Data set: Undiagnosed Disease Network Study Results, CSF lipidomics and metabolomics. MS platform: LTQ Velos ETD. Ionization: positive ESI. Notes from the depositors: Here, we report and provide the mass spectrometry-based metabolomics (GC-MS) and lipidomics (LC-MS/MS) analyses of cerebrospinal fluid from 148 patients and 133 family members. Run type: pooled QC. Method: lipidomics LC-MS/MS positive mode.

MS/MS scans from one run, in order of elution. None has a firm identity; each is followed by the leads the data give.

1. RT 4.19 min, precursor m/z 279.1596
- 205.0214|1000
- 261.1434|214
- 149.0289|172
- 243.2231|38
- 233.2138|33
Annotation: The ion is C16H23O4+. This scan alone may not settle the call. Much of the strong signal is not assigned to this ion.

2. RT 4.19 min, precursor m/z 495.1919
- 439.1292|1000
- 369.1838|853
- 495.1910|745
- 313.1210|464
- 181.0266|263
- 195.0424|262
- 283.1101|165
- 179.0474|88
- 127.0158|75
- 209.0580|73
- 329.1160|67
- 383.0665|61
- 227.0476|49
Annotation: Losses from the precursor: C4H8 to 439.1292. Candidate ion formulas, none certain: C21H37O9P2+ (score 0.80, explains 100%). Top candidate: [M+H]+ of C21H36O9P2. Under C21H37O9P2+: peaks explained: 439.1292 C17H29O9P2+, 383.0665 C13H21O9P2+, 369.1838 C19H30O5P+, 329.1160 C15H22O6P+, 313.1210 C15H22O5P+, 283.1101 C14H20O4P+, 227.0476 C10H12O4P+, 209.0580 C7H14O5P+, 195.0424 C6H12O5P+, 181.0266 C5H10O5P+, 179.0474 C6H12O4P+, 127.0158 C2H8O4P+.

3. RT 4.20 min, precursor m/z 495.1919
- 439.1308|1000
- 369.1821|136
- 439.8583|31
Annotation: Losses from the precursor: C4H8 to 439.1308. Candidate ion formulas, none certain: C30H27N2O5+ (score 0.47, explains 78%).

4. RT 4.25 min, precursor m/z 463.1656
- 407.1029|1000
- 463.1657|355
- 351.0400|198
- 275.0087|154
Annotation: Losses from the precursor: C4H8 to 407.1029. Candidate ion formulas, none certain: C29H23N2O4+ (score 0.38, explains 95%); C21H27N4O6S+ (score 0.22, explains 100%).

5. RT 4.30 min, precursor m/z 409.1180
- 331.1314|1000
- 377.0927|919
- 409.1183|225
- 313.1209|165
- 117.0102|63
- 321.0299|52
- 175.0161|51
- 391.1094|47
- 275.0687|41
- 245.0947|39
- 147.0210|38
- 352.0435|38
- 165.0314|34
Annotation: Likely metal adduct ion. Estimated probability 0.80.

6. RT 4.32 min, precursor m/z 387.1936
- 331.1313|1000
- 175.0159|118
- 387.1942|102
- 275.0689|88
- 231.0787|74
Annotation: Losses from the precursor: C4H8 to 331.1313. Candidate ion formulas, none certain: C19H32O6P+ (score 0.58, explains 100%); C24H28NaO3+ (score 0.09, explains 100%). Under C19H32O6P+: fragments: 331.1313 C15H24O6P+, 275.0689 C11H16O6P+, 231.0787 C10H16O4P+, 175.0159 C6H8O4P+.

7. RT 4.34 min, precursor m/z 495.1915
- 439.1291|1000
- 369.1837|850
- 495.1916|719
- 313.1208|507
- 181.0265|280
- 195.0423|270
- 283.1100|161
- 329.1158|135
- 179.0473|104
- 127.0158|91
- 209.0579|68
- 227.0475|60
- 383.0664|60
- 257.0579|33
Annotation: Losses from the precursor: C4H8 to 439.1291. Candidate ion formulas, none certain: C21H37O9P2+ (score 0.82, explains 100%). Top candidate: [M+H]+ of C21H36O9P2. Under C21H37O9P2+: peaks explained: 439.1291 C17H29O9P2+, 383.0664 C13H21O9P2+, 369.1837 C19H30O5P+, 329.1158 C15H22O6P+, 313.1208 C15H22O5P+, 283.1100 C14H20O4P+, 227.0475 C10H12O4P+, 209.0579 C7H14O5P+, 195.0423 C6H12O5P+, 181.0265 C5H10O5P+, 179.0473 C6H12O4P+, 127.0158 C2H8O4P+.

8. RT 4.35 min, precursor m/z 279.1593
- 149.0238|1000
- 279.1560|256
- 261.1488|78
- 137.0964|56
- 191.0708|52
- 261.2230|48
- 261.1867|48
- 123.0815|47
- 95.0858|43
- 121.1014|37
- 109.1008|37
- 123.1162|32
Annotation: Likely formula C16H22O4 ([M+H]+, ion C16H23O4+). Likely class: Benzene and substituted derivatives. Estimated probability 0.95.
Annotated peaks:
- 261.1488 = C16H21O3+
- 191.0708 = C11H11O3+
- 149.0238 = C8H5O3+
- 137.0964 = C9H13O+
- 123.0815 = C8H11O+
- 95.0858 = C7H11+
Ranked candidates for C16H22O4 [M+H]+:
- Dibutyl phthalate, CCCCOC(=O)c1ccccc1C(=O)OCCCC, p=0.30
- Diisobutyl phthalate, CC(C)COC(=O)c1ccccc1C(=O)OCC(C)C, p=0.07
- MEHP, CCCCC(CC)COC(=O)c1ccccc1C(=O)O, p=0.05
- none of these, p=0.58

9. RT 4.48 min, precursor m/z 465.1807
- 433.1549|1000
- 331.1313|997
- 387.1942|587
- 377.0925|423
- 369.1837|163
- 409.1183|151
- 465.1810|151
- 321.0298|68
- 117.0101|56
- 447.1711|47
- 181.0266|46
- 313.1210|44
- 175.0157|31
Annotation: Losses from the precursor: CH4O to 433.1549, C4H8 to 409.1183. Candidate ion formulas, none certain: C20H35O8P2+ (score 0.66, explains 100%). Top candidate: [M+H]+ of C20H34O8P2. Under C20H35O8P2+: main product ions: 447.1711 C20H33O7P2+, 433.1549 C19H31O7P2+, 409.1183 C16H27O8P2+, 377.0925 C15H23O7P2+, 369.1837 C19H30O5P+, 321.0298 C11H15O7P2+, 313.1210 C15H22O5P+, 181.0266 C5H10O5P+.

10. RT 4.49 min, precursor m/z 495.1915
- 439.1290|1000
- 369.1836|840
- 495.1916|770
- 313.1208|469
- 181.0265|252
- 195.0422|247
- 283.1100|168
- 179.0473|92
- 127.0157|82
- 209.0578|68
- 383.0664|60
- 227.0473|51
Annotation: Losses from the precursor: C4H8 to 439.1290. Candidate ion formulas, none certain: C21H37O9P2+ (score 0.82, explains 100%). Top candidate: [M+H]+ of C21H36O9P2. Under C21H37O9P2+: fragment formulas: 439.1290 C17H29O9P2+, 383.0664 C13H21O9P2+, 369.1836 C19H30O5P+, 313.1208 C15H22O5P+, 283.1100 C14H20O4P+, 227.0473 C10H12O4P+, 209.0578 C7H14O5P+, 195.0422 C6H12O5P+, 181.0265 C5H10O5P+, 179.0473 C6H12O4P+, 127.0157 C2H8O4P+.

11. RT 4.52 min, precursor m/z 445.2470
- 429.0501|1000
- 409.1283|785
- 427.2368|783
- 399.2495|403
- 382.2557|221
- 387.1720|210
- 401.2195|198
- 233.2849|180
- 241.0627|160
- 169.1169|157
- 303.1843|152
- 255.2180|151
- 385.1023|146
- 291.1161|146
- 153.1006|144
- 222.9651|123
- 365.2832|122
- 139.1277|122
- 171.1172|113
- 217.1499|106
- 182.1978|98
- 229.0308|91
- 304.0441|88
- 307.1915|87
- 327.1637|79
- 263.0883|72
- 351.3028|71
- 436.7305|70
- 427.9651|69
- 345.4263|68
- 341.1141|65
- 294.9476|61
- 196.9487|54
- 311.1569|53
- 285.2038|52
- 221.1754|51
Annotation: Losses from the precursor: H2O to 427.2368. Low-mass fragments fit 171.1172 C13H15+.

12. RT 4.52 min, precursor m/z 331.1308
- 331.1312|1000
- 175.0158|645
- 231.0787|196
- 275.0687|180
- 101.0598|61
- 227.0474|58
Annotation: Tentative composition C15H24O6P+. Estimated probability 0.50.
Annotated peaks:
- 331.1312 = C15H24O6P+ precursor
- 275.0687 = C11H16O6P+
- 231.0787 = C10H16O4P+
- 227.0474 = C10H12O4P+
- 175.0158 = C6H8O4P+
- 101.0598 = C5H9O2+
Ranked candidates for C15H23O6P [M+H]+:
- CCCCOP(=O)(OCC1(CO)COC1)Oc1ccccc1 (in silico), p=0.15
- none of these, p=0.85

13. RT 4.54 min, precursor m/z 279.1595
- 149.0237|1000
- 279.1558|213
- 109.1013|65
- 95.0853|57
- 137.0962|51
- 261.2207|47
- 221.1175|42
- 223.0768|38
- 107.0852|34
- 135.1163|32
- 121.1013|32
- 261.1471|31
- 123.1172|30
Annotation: Likely formula C16H22O4 ([M+H]+, ion C16H23O4+). Likely class: Benzene and substituted derivatives. Estimated probability 0.94.
Annotated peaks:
- 221.1175 = C13H17O3+
- 149.0237 = C8H5O3+
- 137.0962 = C9H13O+
- 109.1013 = C8H13+
- 95.0853 = C7H11+
Ranked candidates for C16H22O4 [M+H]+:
- Dibutyl phthalate, CCCCOC(=O)c1ccccc1C(=O)OCCCC, p=0.30
- Diisobutyl phthalate, CC(C)COC(=O)c1ccccc1C(=O)OCC(C)C, p=0.07
- MEHP, CCCCC(CC)COC(=O)c1ccccc1C(=O)O, p=0.05
- none of these, p=0.58

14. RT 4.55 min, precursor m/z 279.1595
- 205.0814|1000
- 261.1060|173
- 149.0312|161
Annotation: The ion is C16H23O4+. This scan alone may not settle the call. Much of the strong signal is not assigned to this ion.

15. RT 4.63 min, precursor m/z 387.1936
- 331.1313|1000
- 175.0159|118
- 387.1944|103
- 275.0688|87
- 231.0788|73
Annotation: Losses from the precursor: C4H8 to 331.1313. Candidate ion formulas, none certain: C19H32O6P+ (score 0.58, explains 100%); C24H28NaO3+ (score 0.09, explains 100%). Under C19H32O6P+: fragment formulas: 331.1313 C15H24O6P+, 275.0688 C11H16O6P+, 231.0788 C10H16O4P+, 175.0159 C6H8O4P+.

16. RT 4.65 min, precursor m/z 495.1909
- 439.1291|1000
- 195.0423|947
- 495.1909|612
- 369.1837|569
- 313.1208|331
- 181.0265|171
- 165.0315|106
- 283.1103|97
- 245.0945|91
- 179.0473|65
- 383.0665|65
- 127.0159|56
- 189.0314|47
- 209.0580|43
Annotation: Losses from the precursor: C4H8 to 439.1291. Candidate ion formulas, none certain: C21H37O9P2+ (score 0.82, explains 100%). Top candidate: [M+H]+ of C21H36O9P2. Under C21H37O9P2+: assigned ions: 439.1291 C17H29O9P2+, 383.0665 C13H21O9P2+, 369.1837 C19H30O5P+, 313.1208 C15H22O5P+, 283.1103 C14H20O4P+, 245.0945 C11H18O4P+, 209.0580 C7H14O5P+, 195.0423 C6H12O5P+, 189.0314 C7H10O4P+, 181.0265 C5H10O5P+, 179.0473 C6H12O4P+, 165.0315 C5H10O4P+, 127.0159 C2H8O4P+.
